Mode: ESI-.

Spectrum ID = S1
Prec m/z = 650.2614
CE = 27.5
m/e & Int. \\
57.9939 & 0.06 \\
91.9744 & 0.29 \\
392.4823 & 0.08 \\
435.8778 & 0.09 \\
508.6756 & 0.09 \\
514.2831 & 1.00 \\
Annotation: Candidate ion formulas, none certain: C35H40NO11- (67% of fragment height). Eluted at 90 s.

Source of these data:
Organism: Mus musculus
MS platform: Thermo Q Exactive Orbitrap
Run details: treatment: dimethyl fumarate; material: blood plasma; medium: high-fat diet; sample source: Plasma; chromatography: Reversed phase; Thermo Acclaim C30 (150 x 2.1mm,3um); diet: HFD
Project: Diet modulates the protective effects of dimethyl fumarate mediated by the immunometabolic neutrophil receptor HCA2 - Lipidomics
